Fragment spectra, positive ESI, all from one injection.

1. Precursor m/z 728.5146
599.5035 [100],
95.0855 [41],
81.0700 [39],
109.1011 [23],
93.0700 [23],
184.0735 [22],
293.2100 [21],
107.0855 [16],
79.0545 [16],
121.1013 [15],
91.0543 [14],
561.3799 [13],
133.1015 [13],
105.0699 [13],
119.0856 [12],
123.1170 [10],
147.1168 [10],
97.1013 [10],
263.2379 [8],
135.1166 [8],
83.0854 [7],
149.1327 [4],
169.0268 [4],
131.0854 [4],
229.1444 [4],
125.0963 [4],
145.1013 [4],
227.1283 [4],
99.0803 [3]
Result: Small ions: 147.1168 C11H15+, 135.1166 C10H15+, 133.1015 C10H13+, 123.1170 C9H15+, 119.0856 C9H11+, 109.1011 C8H13+, 107.0855 C8H11+, 105.0699 C8H9+, 97.1013 C7H13+, 95.0855 C7H11+, 93.0700 C7H9+, 91.0543 C7H7+, 83.0854 C6H11+, 81.0700 C6H9+, 79.0545 C6H7+. Eluted at 329 s.

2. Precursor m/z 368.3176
333.2790 [100] [C22H37O2+],
81.0701 [73] [C6H9+],
95.0856 [67] [C7H11+],
226.1805 [45] [C13H24NO2+],
109.1013 [37] [C8H13+],
193.1588 [37] [C13H21O+],
175.1483 [36] [C13H19+],
93.0700 [34] [C7H9+],
121.1012 [31],
107.0856 [28] [C8H11+],
83.0857 [28] [C6H11+],
211.1694 [27] [C13H23O2+],
141.1275 [26] [C9H17O+],
135.1169 [24] [C10H15+],
91.0543 [22] [C7H7+],
228.1961 [21] [C13H26NO2+],
123.1169 [21] [C9H15+],
133.1013 [20] [C10H13+],
97.1013 [19] [C7H13+],
180.1749 [19] [C12H22N+],
163.1484 [19] [C12H19+],
119.0857 [17] [C9H11+],
79.0545 [17] [C6H7+],
105.0700 [16] [C8H9+],
315.2684 [16] [C22H35O+],
149.1326 [16] [C11H17+],
147.1168 [15] [C11H15+],
161.1328 [12] [C12H17+],
350.3065 [12] [C22H40NO2+],
351.2909 [10] [C22H39O3+],
97.0648 [10] [C6H9O+],
131.0858 [9] [C10H11+],
305.2839 [9] [C21H37O+],
127.1118 [9] [C8H15O+],
210.1856 [9] [C13H24NO+],
159.1171 [8] [C12H15+]
Result: A weak lead: FA 20:1 amide of glycine, C22H41NO3, [M+H]+. Eluted at 326 s.

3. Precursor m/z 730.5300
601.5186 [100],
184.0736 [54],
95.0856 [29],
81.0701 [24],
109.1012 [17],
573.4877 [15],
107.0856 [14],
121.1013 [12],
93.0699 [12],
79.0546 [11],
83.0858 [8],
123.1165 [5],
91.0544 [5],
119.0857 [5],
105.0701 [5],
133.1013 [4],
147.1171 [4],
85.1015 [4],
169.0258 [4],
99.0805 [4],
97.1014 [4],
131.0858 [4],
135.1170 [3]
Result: Ion formula probably C40H75NO8P+. The selected precursor is its M+2 isotope peak. Eluted at 331 s.

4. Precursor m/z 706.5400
577.5189 [100] [C37H69O4+],
95.0856 [22] [C7H11+],
81.0701 [20] [C6H9+],
109.1012 [13] [C8H13+],
83.0858 [11] [C6H11+],
97.1014 [9] [C7H13+],
169.0265 [9] [C4H10O5P+],
85.1012 [7] [C6H13+],
121.1010 [7],
135.1166 [6] [C10H15+],
123.1168 [6] [C9H15+],
107.0856 [6] [C8H11+],
313.2737 [5] [C19H37O3+],
93.0700 [5] [C7H9+],
265.2537 [4] [C18H33O+],
149.1327 [4]
Result: Ion C38H77NO8P+, likely [M+NH4]+ of C38H73O8P; structure open. Eluted at 339 s.
Chance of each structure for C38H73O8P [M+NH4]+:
- CCCCCCCCC=CCCCCCCCC(=O)OC(COC(=O)CCCCCCCCCCCCCCC)COP(=O)(O)OC, p=30%
- CCCCCCCCCC=CCCCCCCCC(=O)OC(COC(=O)CCCCCCCCCCCCCC)COP(=O)(O)OC, p=4%
- CCCCCCCC=CCCCCCCCC(=O)OC(COC(=O)CCCCCCCCCCCCCCCC)COP(=O)(O)OC, p=3%
- CCCCCCCCC=CCCCCCCCCCC(=O)OC(COC(=O)CCCCCCCCCCCCC)COP(=O)(O)OC, p=3%
- CCCCCCCCC=CCCCCCCCC(=O)OCC(COP(=O)(O)OC)OC(=O)CCCCCCCCCCCCCCC (in silico), p=3%
- other, p=57%

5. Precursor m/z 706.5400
577.5179 [100] [C37H69O4+],
95.0855 [18] [C7H11+],
81.0702 [13] [C6H9+],
109.1010 [10] [C8H13+],
184.0733 [10] [C5H15NO4P+],
83.0857 [9] [C6H11+],
169.0260 [8] [C4H10O5P+],
97.1013 [8] [C7H13+],
123.1169 [7] [C9H15+],
121.1012 [6],
107.0857 [3],
85.1014 [3]
Result: Ion C38H77NO8P+, likely [M+NH4]+ of C38H73O8P; structure open. Eluted at 333 s.
Chance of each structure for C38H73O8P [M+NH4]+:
- CCCCCCCCC=CCCCCCCCC(=O)OC(COC(=O)CCCCCCCCCCCCCCC)COP(=O)(O)OC, p=30%
- CCCCCCCCCC=CCCCCCCCC(=O)OC(COC(=O)CCCCCCCCCCCCCC)COP(=O)(O)OC, p=4%
- CCCCCCCC=CCCCCCCCC(=O)OC(COC(=O)CCCCCCCCCCCCCCCC)COP(=O)(O)OC, p=3%
- CCCCCCCCC=CCCCCCCCCCC(=O)OC(COC(=O)CCCCCCCCCCCCC)COP(=O)(O)OC, p=3%
- CCCCCCCCC=CCCCCCCCC(=O)OCC(COP(=O)(O)OC)OC(=O)CCCCCCCCCCCCCCC (in silico), p=3%
- other, p=57%

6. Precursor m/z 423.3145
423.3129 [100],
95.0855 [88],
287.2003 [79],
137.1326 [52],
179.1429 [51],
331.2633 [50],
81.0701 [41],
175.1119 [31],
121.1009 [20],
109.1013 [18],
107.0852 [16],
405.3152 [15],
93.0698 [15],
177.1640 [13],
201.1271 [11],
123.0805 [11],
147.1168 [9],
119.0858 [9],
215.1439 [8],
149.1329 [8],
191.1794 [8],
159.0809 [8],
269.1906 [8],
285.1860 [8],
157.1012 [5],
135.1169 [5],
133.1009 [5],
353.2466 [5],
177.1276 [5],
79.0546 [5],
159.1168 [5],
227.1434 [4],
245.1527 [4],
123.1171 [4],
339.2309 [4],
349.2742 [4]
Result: Small ions: 159.1168 C12H15+, 157.1012 C12H13+, 149.1329 C11H17+, 147.1168 C11H15+, 137.1326 C10H17+, 135.1169 C10H15+, 133.1009 C10H13+, 123.0805 C8H11O+, 119.0858 C9H11+, 109.1013 C8H13+, 107.0852 C8H11+, 95.0855 C7H11+, 93.0698 C7H9+, 81.0701 C6H9+, 79.0546 C6H7+. Eluted at 332 s.

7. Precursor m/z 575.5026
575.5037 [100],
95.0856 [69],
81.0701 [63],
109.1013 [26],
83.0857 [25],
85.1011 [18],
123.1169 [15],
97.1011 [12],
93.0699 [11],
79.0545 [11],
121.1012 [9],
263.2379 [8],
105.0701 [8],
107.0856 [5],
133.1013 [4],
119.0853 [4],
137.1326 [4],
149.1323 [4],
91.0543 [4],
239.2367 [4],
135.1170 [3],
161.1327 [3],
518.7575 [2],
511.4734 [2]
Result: Candidate ion formulas, none certain: C37H67O4+, score 0.81. If C37H67O4+: main product ions: 263.2379 C18H31O+, 239.2367 C16H31O+, 161.1327 C12H17+, 149.1323 C11H17+, 137.1326 C10H17+, 135.1170 C10H15+, 133.1013 C10H13+, 123.1169 C9H15+, 119.0853 C9H11+, 109.1013 C8H13+, 107.0856 C8H11+, 105.0701 C8H9+, 97.1011 C7H13+, 95.0856 C7H11+, 93.0699 C7H9+, 91.0543 C7H7+, 85.1011 C6H13+, 83.0857 C6H11+, 81.0701 C6H9+, 79.0545 C6H7+. Eluted at 335 s.

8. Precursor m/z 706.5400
577.5184 [100] [C37H69O4+],
81.0700 [15] [C6H9+],
95.0855 [15] [C7H11+],
109.1011 [12] [C8H13+],
83.0858 [11] [C6H11+],
184.0738 [11] [C5H15NO4P+],
97.1014 [8] [C7H13+],
135.1169 [6] [C10H15+],
85.1013 [6] [C6H13+],
121.1012 [6],
169.0267 [5] [C4H10O5P+]
Result: Ion C38H77NO8P+, likely [M+NH4]+ of C38H73O8P; structure open. Eluted at 332 s.
Chance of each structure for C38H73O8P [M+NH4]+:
- CCCCCCCCC=CCCCCCCCC(=O)OC(COC(=O)CCCCCCCCCCCCCCC)COP(=O)(O)OC, p=30%
- CCCCCCCCCC=CCCCCCCCC(=O)OC(COC(=O)CCCCCCCCCCCCCC)COP(=O)(O)OC, p=4%
- CCCCCCCC=CCCCCCCCC(=O)OC(COC(=O)CCCCCCCCCCCCCCCC)COP(=O)(O)OC, p=3%
- CCCCCCCCC=CCCCCCCCCCC(=O)OC(COC(=O)CCCCCCCCCCCCC)COP(=O)(O)OC, p=3%
- CCCCCCCCC=CCCCCCCCC(=O)OCC(COP(=O)(O)OC)OC(=O)CCCCCCCCCCCCCCC (in silico), p=3%
- other, p=57%

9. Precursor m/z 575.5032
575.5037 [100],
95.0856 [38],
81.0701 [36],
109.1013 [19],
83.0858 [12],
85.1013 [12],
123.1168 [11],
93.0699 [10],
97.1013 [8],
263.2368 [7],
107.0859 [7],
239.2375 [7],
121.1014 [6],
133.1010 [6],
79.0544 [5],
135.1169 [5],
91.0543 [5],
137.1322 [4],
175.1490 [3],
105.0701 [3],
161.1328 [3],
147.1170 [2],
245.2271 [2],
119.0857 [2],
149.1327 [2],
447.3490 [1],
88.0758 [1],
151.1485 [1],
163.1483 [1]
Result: Candidate ion formulas, none certain: C37H67O4+, score 0.90. If C37H67O4+: main product ions: 263.2368 C18H31O+, 245.2271 C18H29+, 239.2375 C16H31O+, 175.1490 C13H19+, 161.1328 C12H17+, 147.1170 C11H15+, 137.1322 C10H17+, 135.1169 C10H15+, 133.1010 C10H13+, 123.1168 C9H15+, 119.0857 C9H11+, 109.1013 C8H13+, 107.0859 C8H11+, 105.0701 C8H9+, 97.1013 C7H13+, 95.0856 C7H11+, 93.0699 C7H9+, 91.0543 C7H7+, 85.1013 C6H13+, 83.0858 C6H11+, 81.0701 C6H9+, 79.0544 C6H7+. Eluted at 329 s.

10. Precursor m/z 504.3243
375.1725 [100] [C21H28O4P+],
431.2347 [45] [C25H36O4P+],
319.1097 [38] [C17H20O4P+],
487.2980 [30] [C29H44O4P+],
263.0468 [21] [C13H12O4P+]
Result: Tentatively CC(C)(C)c1cc2c(c(C(C)(C)C)c1)OP(=O)(O)Oc1c(cc(C(C)(C)C)cc1C(C)(C)C)C2 (C29H43O4P, [M+NH4]+). Eluted at 336 s.
Chance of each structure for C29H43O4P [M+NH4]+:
- CC(C)(C)c1cc2c(c(C(C)(C)C)c1)OP(=O)(O)Oc1c(cc(C(C)(C)C)cc1C(C)(C)C)C2, p=63%
- other, p=37%

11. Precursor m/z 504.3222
375.1724 [100] [C21H28O4P+],
319.1093 [39] [C17H20O4P+],
431.2346 [38] [C25H36O4P+],
487.2980 [24] [C29H44O4P+],
263.0466 [17] [C13H12O4P+]
Result: Tentatively CC(C)(C)c1cc2c(c(C(C)(C)C)c1)OP(=O)(O)Oc1c(cc(C(C)(C)C)cc1C(C)(C)C)C2 (C29H43O4P, [M+NH4]+). Eluted at 338 s.
Chance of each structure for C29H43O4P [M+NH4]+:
- CC(C)(C)c1cc2c(c(C(C)(C)C)c1)OP(=O)(O)Oc1c(cc(C(C)(C)C)cc1C(C)(C)C)C2, p=63%
- other, p=37%

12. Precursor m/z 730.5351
601.5178 [100] [C39H69O4+],
184.0733 [30] [C5H15NO4P+],
95.0857 [26] [C7H11+],
81.0702 [23] [C6H9+],
109.1012 [22] [C8H13+],
573.4907 [21] [C37H65O4+],
93.0699 [18] [C7H9+],
169.0261 [15] [C4H10O5P+],
121.1010 [13],
79.0545 [12] [C6H7+],
135.1168 [11] [C10H15+],
105.0699 [11] [C8H9+],
107.0855 [9] [C8H11+],
97.1012 [9] [C7H13+],
83.0857 [8] [C6H11+],
85.1012 [8] [C6H13+],
117.0698 [4],
261.2210 [4],
131.0861 [4],
133.1011 [3],
149.1326 [3],
91.0542 [3]
Result: Ion C40H77NO8P+, likely [M+H]+ of C40H76NO8P; structure open. Eluted at 336 s.
Chance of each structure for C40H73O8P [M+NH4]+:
- CCC=CCC=CCC=CCCCCCCCC(=O)OC(COC(=O)CCCCCCCCCCCCCCCCC)COP(=O)(O)OC, p=19%
- other, p=81%

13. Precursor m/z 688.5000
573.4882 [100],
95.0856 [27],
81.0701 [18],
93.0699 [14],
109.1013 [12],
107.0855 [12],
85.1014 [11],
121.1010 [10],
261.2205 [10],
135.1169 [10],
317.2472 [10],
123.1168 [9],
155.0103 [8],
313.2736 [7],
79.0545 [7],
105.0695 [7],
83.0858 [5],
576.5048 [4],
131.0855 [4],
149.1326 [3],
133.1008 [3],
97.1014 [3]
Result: Small ions: 135.1169 C10H15+, 123.1168 C9H15+, 109.1013 C8H13+, 107.0855 C8H11+, 105.0695 C8H9+, 95.0856 C7H11+, 93.0699 C7H9+, 85.1014 C6H13+, 81.0701 C6H9+, 79.0545 C6H7+. Eluted at 331 s.

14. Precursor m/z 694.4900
293.2108 [100] [C18H29O3+],
81.0701 [47] [C6H9+],
93.0701 [43] [C7H9+],
105.0701 [39] [C8H9+],
107.0854 [37] [C8H11+],
79.0545 [33] [C6H7+],
133.1014 [32] [C10H13+],
95.0855 [32] [C7H11+],
91.0543 [31] [C7H7+],
109.1013 [31] [C8H13+],
121.1012 [30],
119.0856 [29] [C9H11+],
131.0860 [24] [C10H11+],
147.1170 [20] [C11H15+],
159.1166 [20] [C12H15+],
275.1997 [12] [C18H27O2+],
291.1957 [11] [C18H27O3+],
145.1015 [10] [C11H13+],
184.0736 [10],
143.0857 [10] [C11H11+],
179.1432 [9] [C12H19O+],
135.1170 [9] [C10H15+],
335.2595 [7] [C21H35O3+],
83.0856 [7] [C6H11+],
259.2059 [6] [C18H27O+],
277.2161 [6] [C18H29O2+],
109.0647 [6] [C7H9O+],
171.1168 [6] [C13H15+],
401.3676 [6],
83.0491 [6] [C5H7O+],
97.0649 [6] [C6H9O+],
149.1329 [6] [C11H17+],
245.1432 [6],
117.0710 [5],
249.9878 [5],
158.8441 [5]
Result: Ion formula probably C39H68NO9+. Eluted at 339 s.

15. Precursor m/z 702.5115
573.4883 [100] [C37H65O4+],
95.0856 [20] [C7H11+],
81.0701 [17] [C6H9+],
93.0700 [13] [C7H9+],
109.1013 [12] [C8H13+],
89.0598 [9],
79.0544 [9] [C6H7+],
121.1011 [8],
107.0856 [8] [C8H11+],
169.0262 [8] [C4H10O5P+],
133.0857 [8],
83.0857 [7] [C6H11+],
85.1012 [6] [C6H13+],
135.1168 [6] [C10H15+],
123.1169 [4] [C9H15+],
105.0699 [4] [C8H9+],
119.0855 [4] [C9H11+],
91.0542 [4],
239.2371 [4],
97.1012 [4],
131.0857 [4],
317.2462 [3]
Result: Tentatively CCC=CCC=CCC=CCCCCCCCC(=O)OC(COC(=O)CCCCCCCCCCCCCCC)COP(=O)(O)OC or a related isomer (C38H69O8P, [M+NH4]+). Eluted at 330 s.
Chance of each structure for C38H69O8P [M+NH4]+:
- CCC=CCC=CCC=CCCCCCCCC(=O)OC(COC(=O)CCCCCCCCCCCCCCC)COP(=O)(O)OC, p=62%
- CCC=CCC=CCC=CCCCCCCCC(=O)OCC(COP(=O)(O)OC)OC(=O)CCCCCCCCCCCCCCC (in silico), p=4%
- other, p=34%

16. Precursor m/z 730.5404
601.5191 [100] [C39H69O4+],
184.0735 [45] [C5H15NO4P+],
81.0701 [37] [C6H9+],
109.1013 [36] [C8H13+],
95.0856 [36] [C7H11+],
573.4896 [29] [C37H65O4+],
93.0698 [27] [C7H9+],
79.0544 [20] [C6H7+],
107.0859 [18] [C8H11+],
121.1011 [18],
135.1168 [16] [C10H15+],
97.1013 [15] [C7H13+],
169.0258 [15] [C4H10O5P+],
229.1434 [11] [C12H21O4+],
83.0858 [11] [C6H11+],
119.0857 [11] [C9H11+],
105.0700 [10] [C8H9+],
91.0542 [10] [C7H7+],
149.1325 [9] [C11H17+],
133.1013 [9] [C10H13+],
261.2216 [9] [C18H29O+],
123.1169 [9] [C9H15+],
489.3586 [8],
147.1167 [8] [C11H15+],
335.2588 [8] [C21H35O3+],
85.1012 [8] [C6H13+],
131.0859 [8] [C10H11+],
277.2168 [8] [C18H29O2+],
227.1283 [5] [C12H19O4+],
529.3919 [4],
173.1323 [4] [C13H17+],
86.0967 [4] [C5H12N+],
159.1172 [4] [C12H15+],
173.1177 [4] [C9H17O3+],
145.1012 [4],
117.0702 [4]
Result: Ion C40H77NO8P+, likely [M+H]+ of C40H76NO8P; structure open. Eluted at 334 s.
Chance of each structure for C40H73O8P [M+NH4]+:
- CCC=CCC=CCC=CCCCCCCCC(=O)OC(COC(=O)CCCCCCCCCCCCCCCCC)COP(=O)(O)OC, p=19%
- other, p=81%

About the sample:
Species: Cucumis melo
Instrument: Q Exactive
Preparation in this study: Melon root extracts analysed by LC-MS/MS on a Q Exactive; root sections start, middle and end sampled 5 days after bacterization.
Time: 5 days
Material: root, start section
Data set: bacterized roots
Keywords: Bacterized melon roots
